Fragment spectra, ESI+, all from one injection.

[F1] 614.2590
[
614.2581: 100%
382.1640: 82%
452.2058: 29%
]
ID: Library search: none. Tentative formulas, best first: C32H40NO11+ 0.53. Assuming C32H40NO11+: assigned ions: 452.2058 C26H30NO6+, 382.1640 C22H24NO5+. Losses from the precursor: C6H10O5 to 452.2058. It comes off at 5.0 min.

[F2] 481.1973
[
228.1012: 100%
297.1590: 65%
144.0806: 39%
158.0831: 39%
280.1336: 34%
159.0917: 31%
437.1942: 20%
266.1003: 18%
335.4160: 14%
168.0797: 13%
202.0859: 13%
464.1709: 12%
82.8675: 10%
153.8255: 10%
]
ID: C26H29N2O7+; most likely C26H28N2O7 as [M+H]+. No structure assigned. This scan alone may not settle the call. It comes off at 5.2 min.
Peak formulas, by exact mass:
  464.1709: C26H26NO7+ (NH3 lost)
  297.1590: C18H21N2O2+ (C8H8O5 lost)
  280.1336: C18H18NO2+
  228.1012: C14H14NO2+
  202.0859: C12H12NO2+
  159.0917: C10H11N2+
  158.0831: C10H10N2+•
  144.0806: C10H10N+

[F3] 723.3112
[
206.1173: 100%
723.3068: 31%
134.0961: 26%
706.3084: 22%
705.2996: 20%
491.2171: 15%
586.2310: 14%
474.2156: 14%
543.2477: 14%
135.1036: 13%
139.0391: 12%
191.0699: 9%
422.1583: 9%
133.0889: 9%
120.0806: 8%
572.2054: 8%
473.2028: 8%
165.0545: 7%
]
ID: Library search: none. Tentative formulas, best first: C36H48N2NaO12+ 0.18; C38H47N2O12+ 0.10. Losses from the precursor: H2O to 705.2996, C6H12O6 to 543.2477. Low-mass fragments fit 139.0391 C7H7O3+, 134.0961 C9H12N+, 120.0806 C8H10N+. It comes off at 5.0 min.

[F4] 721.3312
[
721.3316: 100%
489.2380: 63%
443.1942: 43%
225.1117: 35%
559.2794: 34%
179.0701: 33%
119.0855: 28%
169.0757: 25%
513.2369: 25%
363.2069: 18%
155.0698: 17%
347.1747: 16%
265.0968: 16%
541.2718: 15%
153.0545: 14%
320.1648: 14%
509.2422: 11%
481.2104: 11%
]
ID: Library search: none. No confident formula. Losses from the precursor: C6H10O5 to 559.2794. Low-mass fragments fit 119.0855 C9H11+. It comes off at 5.1 min.

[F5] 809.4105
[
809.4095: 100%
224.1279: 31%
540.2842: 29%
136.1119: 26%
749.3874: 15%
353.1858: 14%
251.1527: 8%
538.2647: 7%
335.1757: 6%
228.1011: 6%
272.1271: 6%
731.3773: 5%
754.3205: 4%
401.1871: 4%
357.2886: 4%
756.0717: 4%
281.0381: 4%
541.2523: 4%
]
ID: Tentatively Catharanthamine, CCC12CC3CN(CCc4c([nH]c5ccccc45)C(C(=O)OC)(c4cc5c(cc4OC)N(C)C4C(O)(C(=O)OC)C(OC(C)=O)C6(CC)C=CCN7CCC54C76)C3O1)C2 or a related isomer (C46H56N4O9, [M+H]+). It comes off at 5.1 min.
Peak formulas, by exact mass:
  809.4095: C46H57N4O9+ (precursor)
  541.2523: C29H37N2O8+
  540.2842: C33H38N3O4+
  401.1871: C25H25N2O3+
  357.2886: C23H37N2O+
  353.1858: C21H25N2O3+
  335.1757: C21H23N2O2+
  251.1527: C14H21NO3+•
  224.1279: C12H18NO3+
  136.1119: C9H14N+
Candidates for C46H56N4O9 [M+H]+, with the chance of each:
  Leurosine, CCC12CN3CCc4c([nH]c5ccccc45)C(C(=O)OC)(c4cc5c(cc4OC)N(C)C4C(O)(C(=O)OC)C(OC(C)=O)C6(CC)C=CCN7CCC54C76)CC(C3)C1O2: 0.27
  Catharanthamine, CCC12CC3CN(CCc4c([nH]c5ccccc45)C(C(=O)OC)(c4cc5c(cc4OC)N(C)C4C(O)(C(=O)OC)C(OC(C)=O)C6(CC)C=CCN7CCC54C76)C3O1)C2: 0.08
  CCC1=CC2CC(C(=O)OC)(c3cc4c(cc3OC)N(C)C3C(O)(C(=O)OC)C(OC(C)=O)C5(CC)C=CCN6CCC43C65)c3[nH]c4ccccc4c3CCN(C1)C2O: 0.06
  CCC1(O)CN2CCC34C(=Nc5ccccc53)C(C(=O)OC)(c3cc5c(cc3OC)N(C)C3C(O)(C(=O)OC)C(OC(C)=O)C6(CC)C=CCN7CCC53C76)CC(C2)C14: 0.04
  something else: 0.55

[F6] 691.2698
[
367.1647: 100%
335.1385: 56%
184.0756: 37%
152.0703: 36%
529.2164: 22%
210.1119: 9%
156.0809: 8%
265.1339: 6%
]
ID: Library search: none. No confident formula. Losses from the precursor: C6H10O5 to 529.2164, C12H20O10 to 367.1647. Low-mass fragments fit 156.0809 C11H10N+. It comes off at 5.2 min.

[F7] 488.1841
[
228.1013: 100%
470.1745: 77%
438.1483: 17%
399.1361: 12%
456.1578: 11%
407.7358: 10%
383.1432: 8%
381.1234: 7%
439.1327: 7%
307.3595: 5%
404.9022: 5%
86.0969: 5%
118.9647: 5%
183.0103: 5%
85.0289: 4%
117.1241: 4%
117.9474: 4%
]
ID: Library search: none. Tentative formulas, best first: C24H30N3O6S+ 0.48. Losses from the precursor: H2O to 470.1745, CH4O to 456.1578. Low-mass fragments fit 86.0969 C5H12N+. It comes off at 5.2 min.

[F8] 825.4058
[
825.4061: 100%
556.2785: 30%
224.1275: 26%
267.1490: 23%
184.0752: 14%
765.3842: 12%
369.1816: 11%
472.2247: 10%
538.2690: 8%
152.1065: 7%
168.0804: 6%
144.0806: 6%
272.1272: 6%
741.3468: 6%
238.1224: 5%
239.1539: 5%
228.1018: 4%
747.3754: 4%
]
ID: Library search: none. No confident formula. Losses from the precursor: C2H4O2 to 765.3842. Low-mass fragments fit 144.0806 C10H10N+. It comes off at 5.0 min.

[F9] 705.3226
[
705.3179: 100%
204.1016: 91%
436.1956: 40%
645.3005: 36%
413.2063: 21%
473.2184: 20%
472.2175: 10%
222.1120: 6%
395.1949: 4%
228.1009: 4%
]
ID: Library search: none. Tentative formulas, best first: C35H49N2O13+ 0.57. The first would be C35H48N2O13 as [M+H]+. Assuming C35H49N2O13+: main product ions: 645.3005 C33H45N2O11+, 473.2184 C26H33O8+, 472.2175 C22H34NO10+, 436.1956 C22H30NO8+, 413.2063 C23H29N2O5+, 228.1009 C14H14NO2+, 222.1120 C12H16NO3+, 204.1016 C12H14NO2+. Losses from the precursor: C2H4O2 to 645.3005. It comes off at 5.2 min.

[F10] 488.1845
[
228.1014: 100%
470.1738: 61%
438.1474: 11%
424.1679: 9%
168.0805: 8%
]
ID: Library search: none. Tentative formulas, best first: C24H30N3O6S+ 0.17. Losses from the precursor: H2O to 470.1738. It comes off at 5.2 min.

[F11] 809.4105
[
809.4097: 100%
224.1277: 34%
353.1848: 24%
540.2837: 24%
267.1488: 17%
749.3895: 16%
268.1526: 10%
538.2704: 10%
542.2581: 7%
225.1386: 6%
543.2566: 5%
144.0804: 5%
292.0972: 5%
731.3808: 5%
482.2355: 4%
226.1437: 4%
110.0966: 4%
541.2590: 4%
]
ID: C46H57N4O9+; most likely C46H56N4O9 as [M+H]+. No structure assigned. It comes off at 5.0 min.
Peak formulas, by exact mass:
  809.4097: C46H57N4O9+ (precursor)
  749.3895: C44H53N4O7+ (C2H4O2 lost)
  731.3808: C44H51N4O6+ (C2H6O3 lost)
  543.2566: C30H39O9+
  542.2581: C36H34N2O3+•
  538.2704: C33H36N3O4+
  353.1848: C21H25N2O3+
  292.0972: C18H14NO3+
  267.1488: C17H19N2O+
  226.1437: C12H20NO3+
  225.1386: C15H17N2+
  224.1277: C12H18NO3+
  144.0804: C10H10N+
  110.0966: C7H12N+
Candidates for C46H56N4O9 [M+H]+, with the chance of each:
  Leurosine, CCC12CN3CCc4c([nH]c5ccccc45)C(C(=O)OC)(c4cc5c(cc4OC)N(C)C4C(O)(C(=O)OC)C(OC(C)=O)C6(CC)C=CCN7CCC54C76)CC(C3)C1O2: 0.18
  CCC1(O)CN2CCC34C(=Nc5ccccc53)C(C(=O)OC)(c3cc5c(cc3OC)N(C)C3C(O)(C(=O)OC)C(OC(C)=O)C6(CC)C=CCN7CCC53C76)CC(C2)C14: 0.07
  CCC1=CC2CC(C(=O)OC)(c3cc4c(cc3OC)N(C)C3C(O)(C(=O)OC)C(OC(C)=O)C5(CC)C=CCN6CCC43C65)c3[nH]c4ccccc4c3CCN(C1)C2O: 0.07
  CCC12CC3CN(CCc4c([nH]c5ccccc45)C(C(=O)OC)(c4cc5c(cc4OC)N(C)C4C(O)(C(=O)OC)C(OC(C)=O)C6(CC)C=CCN7CCC54C76)C3)C1O2: 0.05
  CCC1CN2CCc3c([nH]c4ccccc34)C(C(=O)OC)(c3cc4c(cc3OC)N(C)C3C(O)(C(=O)OC)C(OC(C)=O)C5(CC)C=CCN6CCC43C65)CC(C2)C1=O: 0.04
  something else: 0.59

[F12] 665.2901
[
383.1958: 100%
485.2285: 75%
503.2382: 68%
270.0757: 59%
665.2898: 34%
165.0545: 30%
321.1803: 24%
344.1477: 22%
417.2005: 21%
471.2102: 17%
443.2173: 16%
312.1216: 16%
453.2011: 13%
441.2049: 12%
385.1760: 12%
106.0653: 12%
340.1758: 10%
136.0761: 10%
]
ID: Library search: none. No confident formula. Losses from the precursor: C6H10O5 to 503.2382, C6H12O6 to 485.2285. Low-mass fragments fit 136.0761 C8H10NO+, 106.0653 C7H8N+. It comes off at 5.2 min.

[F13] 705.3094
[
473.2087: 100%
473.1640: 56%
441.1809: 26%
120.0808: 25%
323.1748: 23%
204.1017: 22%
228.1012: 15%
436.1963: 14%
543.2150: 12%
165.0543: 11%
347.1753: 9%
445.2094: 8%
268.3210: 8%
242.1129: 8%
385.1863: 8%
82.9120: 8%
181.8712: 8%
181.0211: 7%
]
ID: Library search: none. No confident formula. Low-mass fragments fit 120.0808 C8H10N+. Possible markers: 120.0808 (phenylalanine immonium). It comes off at 5.0 min.

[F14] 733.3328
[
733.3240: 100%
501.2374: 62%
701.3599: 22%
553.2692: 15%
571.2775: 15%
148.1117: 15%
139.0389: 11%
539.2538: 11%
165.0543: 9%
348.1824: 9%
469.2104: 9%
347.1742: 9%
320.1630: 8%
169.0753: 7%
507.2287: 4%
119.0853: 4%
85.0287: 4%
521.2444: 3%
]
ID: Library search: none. Tentative formulas, best first: C41H53N2O6S2+ 0.26. Losses from the precursor: C6H12O6 to 553.2692. Low-mass fragments fit 148.1117 C10H14N+, 119.0853 C9H11+, 85.0287 C4H5O2+. It comes off at 5.1 min.

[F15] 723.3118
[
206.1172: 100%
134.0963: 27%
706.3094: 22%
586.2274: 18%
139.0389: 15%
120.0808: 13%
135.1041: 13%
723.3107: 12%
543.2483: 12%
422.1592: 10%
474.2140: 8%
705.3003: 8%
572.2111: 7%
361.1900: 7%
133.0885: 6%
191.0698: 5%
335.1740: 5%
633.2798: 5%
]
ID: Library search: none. Tentative formulas, best first: C38H47N2O12+ 0.27. Losses from the precursor: C6H12O6 to 543.2483. Low-mass fragments fit 134.0963 C9H12N+, 120.0808 C8H10N+. It comes off at 5.0 min.

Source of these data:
Organism: Catharanthus roseus
Acquired on: Orbitrap Fusion
Material: stem
Setting: botanical garden, adult live plants
Study: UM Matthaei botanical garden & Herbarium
